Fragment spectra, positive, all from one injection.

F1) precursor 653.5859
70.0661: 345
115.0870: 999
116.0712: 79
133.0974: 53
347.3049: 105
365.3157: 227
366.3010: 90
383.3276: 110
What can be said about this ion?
Fragments: 383.3276 C22H43N2O3+, 115.0870 C5H11N2O+, 70.0661 C4H8N+. Ion C39H77N2O5+, likely [M+H]+ of C39H76N2O5; structure open. It comes off at 80.0 min.
Possible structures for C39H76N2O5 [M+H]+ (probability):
  CCCCCCCCCCCCCCCCC(=O)OC(CCCCCCCCCCCCCC)CC(=O)NC(CCCN)C(=O)O, p=0.15
  CC(C)CCCCCCCCCCCCCC(=O)OC(CCCCCCCCCCCC(C)C)CC(=O)NC(CCCN)C(=O)O (in silico), p=0.06
  CCCCCCCCCCCCCCCCC(=O)OC(CCCCCCCC)CCCCCCCC(=O)NC(CCCN)C(=O)O, p=0.03
  not listed, p=0.76

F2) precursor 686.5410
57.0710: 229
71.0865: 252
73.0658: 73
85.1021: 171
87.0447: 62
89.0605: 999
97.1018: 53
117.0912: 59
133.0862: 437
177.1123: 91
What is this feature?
Peaks explained: 133.0862 C6H13O3+, 89.0605 C4H9O2+, 71.0865 C5H11+. [M+NH4]+ of C35H72O11; a weak lead is CCCCCCCCCCCCCCCOCCOCCOCCOCCOCCOCCOCCOCCOCCOCCO or something close to it. It comes off at 80.0 min.
Possible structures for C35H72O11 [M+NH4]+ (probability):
  CCCCCCCCCCCCCCCOCCOCCOCCOCCOCCOCCOCCOCCOCCOCCO, p=0.40
  not listed, p=0.60

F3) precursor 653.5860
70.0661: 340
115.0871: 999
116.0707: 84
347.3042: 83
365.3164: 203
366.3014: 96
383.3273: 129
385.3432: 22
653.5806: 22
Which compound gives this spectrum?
Ion C39H77N2O5+, likely [M+H]+ of C39H76N2O5; structure open. Class: Carboxylic acids and derivatives. It comes off at 80.0 min.
Possible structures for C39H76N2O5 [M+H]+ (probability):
  CCCCCCCCCCCCCCCCC(=O)OC(CCCCCCCCCCCCCC)CC(=O)NC(CCCN)C(=O)O, p=0.15
  CC(C)CCCCCCCCCCCCCC(=O)OC(CCCCCCCCCCCC(C)C)CC(=O)NC(CCCN)C(=O)O (in silico), p=0.06
  CCCCCCCCCCCCCCCCC(=O)OC(CCCCCCCC)CCCCCCCC(=O)NC(CCCN)C(=O)O, p=0.03
  not listed, p=0.76

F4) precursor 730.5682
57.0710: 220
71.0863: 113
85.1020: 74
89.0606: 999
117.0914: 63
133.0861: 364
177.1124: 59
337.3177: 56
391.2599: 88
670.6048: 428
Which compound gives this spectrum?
[M+NH4]+ of C37H76O12; a weak lead is CCCCCCCCCCCCCCCOCCOCCOCCOCCOCCOCCOCCOCCOCCOCCOCCO or something close to it. Class: Organooxygen compounds. It comes off at 80.0 min.
Possible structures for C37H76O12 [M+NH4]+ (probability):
  CCCCCCCCCCCCCCCOCCOCCOCCOCCOCCOCCOCCOCCOCCOCCOCCO, p=0.51
  not listed, p=0.49

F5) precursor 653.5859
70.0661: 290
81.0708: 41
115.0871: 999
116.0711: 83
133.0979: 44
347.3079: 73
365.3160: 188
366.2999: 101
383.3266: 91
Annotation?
Fragment formulas: 347.3079 C22H39N2O+, 116.0711 C5H10NO2+, 115.0871 C5H11N2O+, 70.0661 C4H8N+. Ion C39H77N2O5+, likely [M+H]+ of C39H76N2O5; structure open. Class: Carboxylic acids and derivatives. It comes off at 80.0 min.
Possible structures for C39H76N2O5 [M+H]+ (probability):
  CCCCCCCCCCCCCCCCC(=O)OC(CCCCCCCCCCCCCC)CC(=O)NC(CCCN)C(=O)O, p=0.15
  CC(C)CCCCCCCCCCCCCC(=O)OC(CCCCCCCCCCCC(C)C)CC(=O)NC(CCCN)C(=O)O (in silico), p=0.06
  CCCCCCCCCCCCCCCCC(=O)OC(CCCCCCCC)CCCCCCCC(=O)NC(CCCN)C(=O)O, p=0.03
  not listed, p=0.76

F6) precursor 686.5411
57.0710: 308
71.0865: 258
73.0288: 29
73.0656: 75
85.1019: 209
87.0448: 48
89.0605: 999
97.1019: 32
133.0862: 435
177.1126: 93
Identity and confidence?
[M+NH4]+ of C35H72O11; a weak lead is CCCCCCCCCCCCCCCOCCOCCOCCOCCOCCOCCOCCOCCOCCOCCO or something close to it. It comes off at 80.1 min.
Possible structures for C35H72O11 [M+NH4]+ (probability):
  CCCCCCCCCCCCCCCOCCOCCOCCOCCOCCOCCOCCOCCOCCOCCO, p=0.40
  not listed, p=0.60

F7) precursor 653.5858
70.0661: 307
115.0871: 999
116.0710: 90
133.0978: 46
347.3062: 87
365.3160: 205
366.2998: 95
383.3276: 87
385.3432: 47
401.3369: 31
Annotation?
Ion C39H77N2O5+, likely [M+H]+ of C39H76N2O5; structure open. It comes off at 80.1 min.
Possible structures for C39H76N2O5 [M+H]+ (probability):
  CCCCCCCCCCCCCCCCC(=O)OC(CCCCCCCCCCCCCC)CC(=O)NC(CCCN)C(=O)O, p=0.15
  CC(C)CCCCCCCCCCCCCC(=O)OC(CCCCCCCCCCCC(C)C)CC(=O)NC(CCCN)C(=O)O (in silico), p=0.06
  CCCCCCCCCCCCCCCCC(=O)OC(CCCCCCCC)CCCCCCCC(=O)NC(CCCN)C(=O)O, p=0.03
  not listed, p=0.76

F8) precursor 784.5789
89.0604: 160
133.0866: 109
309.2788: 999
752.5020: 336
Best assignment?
Low-mass fragments fit 133.0866 C6H13O3+, 89.0604 C4H9O2+. It comes off at 80.1 min.

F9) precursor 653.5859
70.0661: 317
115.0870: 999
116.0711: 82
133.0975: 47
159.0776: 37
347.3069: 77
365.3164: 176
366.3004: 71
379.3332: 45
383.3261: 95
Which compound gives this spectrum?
Ion C39H77N2O5+, likely [M+H]+ of C39H76N2O5; structure open. It comes off at 80.1 min.
Possible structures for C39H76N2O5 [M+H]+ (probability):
  CCCCCCCCCCCCCCCCC(=O)OC(CCCCCCCCCCCCCC)CC(=O)NC(CCCN)C(=O)O, p=0.15
  CC(C)CCCCCCCCCCCCCC(=O)OC(CCCCCCCCCCCC(C)C)CC(=O)NC(CCCN)C(=O)O (in silico), p=0.06
  CCCCCCCCCCCCCCCCC(=O)OC(CCCCCCCC)CCCCCCCC(=O)NC(CCCN)C(=O)O, p=0.03
  not listed, p=0.76

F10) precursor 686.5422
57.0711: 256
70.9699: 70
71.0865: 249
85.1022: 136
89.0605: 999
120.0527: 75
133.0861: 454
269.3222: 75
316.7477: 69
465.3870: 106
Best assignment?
[M+NH4]+ of C35H72O11; a weak lead is CCCCCCCCCCCCCCCOCCOCCOCCOCCOCCOCCOCCOCCOCCOCCO or something close to it. Class: Organooxygen compounds. A better scan would help confirm this. It comes off at 80.1 min.
Possible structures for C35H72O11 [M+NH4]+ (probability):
  CCCCCCCCCCCCCCCOCCOCCOCCOCCOCCOCCOCCOCCOCCOCCO, p=0.36
  not listed, p=0.64

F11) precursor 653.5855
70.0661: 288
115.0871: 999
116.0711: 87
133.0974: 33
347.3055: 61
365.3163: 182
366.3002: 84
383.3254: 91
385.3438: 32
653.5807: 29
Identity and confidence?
Ion C39H77N2O5+, likely [M+H]+ of C39H76N2O5; structure open. Class: Carboxylic acids and derivatives. It comes off at 80.1 min.
Possible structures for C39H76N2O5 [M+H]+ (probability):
  CCCCCCCCCCCCCCCCC(=O)OC(CCCCCCCCCCCCCC)CC(=O)NC(CCCN)C(=O)O, p=0.15
  CC(C)CCCCCCCCCCCCCC(=O)OC(CCCCCCCCCCCC(C)C)CC(=O)NC(CCCN)C(=O)O (in silico), p=0.06
  CCCCCCCCCCCCCCCCC(=O)OC(CCCCCCCC)CCCCCCCC(=O)NC(CCCN)C(=O)O, p=0.03
  not listed, p=0.76

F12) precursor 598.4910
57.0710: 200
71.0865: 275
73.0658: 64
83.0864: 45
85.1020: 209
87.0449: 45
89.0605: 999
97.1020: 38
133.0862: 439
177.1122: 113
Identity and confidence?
[M+NH4]+ of C31H64O9; a weak lead is CCCCCCCCCCCCCCCOCCOCCOCCOCCOCCOCCOCCOCCO or something close to it. It comes off at 80.1 min.
Possible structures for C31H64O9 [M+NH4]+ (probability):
  CCCCCCCCCCCCCCCOCCOCCOCCOCCOCCOCCOCCOCCO, p=0.65
  not listed, p=0.35

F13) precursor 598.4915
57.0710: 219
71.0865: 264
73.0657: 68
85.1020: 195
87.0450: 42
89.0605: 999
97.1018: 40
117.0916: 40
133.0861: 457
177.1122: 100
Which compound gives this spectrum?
Fragments: 71.0865 C5H11+, 57.0710 C4H9+. [M+NH4]+ of C31H64O9; a weak lead is CCCCCCCCCCCCCCCOCCOCCOCCOCCOCCOCCOCCOCCO or something close to it. Class: Organooxygen compounds. It comes off at 80.1 min.
Possible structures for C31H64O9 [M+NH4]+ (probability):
  CCCCCCCCCCCCCCCOCCOCCOCCOCCOCCOCCOCCOCCO, p=0.65
  not listed, p=0.35

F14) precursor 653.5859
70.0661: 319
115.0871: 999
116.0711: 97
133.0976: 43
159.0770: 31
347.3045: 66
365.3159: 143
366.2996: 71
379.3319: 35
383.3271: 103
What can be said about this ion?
Ion C39H77N2O5+, likely [M+H]+ of C39H76N2O5; structure open. It comes off at 80.1 min.
Possible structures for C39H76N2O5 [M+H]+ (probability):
  CCCCCCCCCCCCCCCCC(=O)OC(CCCCCCCCCCCCCC)CC(=O)NC(CCCN)C(=O)O, p=0.15
  CC(C)CCCCCCCCCCCCCC(=O)OC(CCCCCCCCCCCC(C)C)CC(=O)NC(CCCN)C(=O)O (in silico), p=0.06
  CCCCCCCCCCCCCCCCC(=O)OC(CCCCCCCC)CCCCCCCC(=O)NC(CCCN)C(=O)O, p=0.03
  not listed, p=0.76

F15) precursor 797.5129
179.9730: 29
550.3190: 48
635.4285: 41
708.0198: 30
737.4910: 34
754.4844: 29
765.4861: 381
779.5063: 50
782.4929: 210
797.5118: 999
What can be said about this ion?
Mass differences fit H2O to 779.5063, CH4O to 765.4861. It comes off at 80.1 min.

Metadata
Organism or sample type: Streptomyces coelicolor
Instrument: Diones UltiMate 3000
Study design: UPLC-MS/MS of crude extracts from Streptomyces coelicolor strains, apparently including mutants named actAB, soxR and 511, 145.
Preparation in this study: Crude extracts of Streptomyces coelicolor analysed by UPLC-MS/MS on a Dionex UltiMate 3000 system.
Project: Streptomyces data August 2019
MassIVE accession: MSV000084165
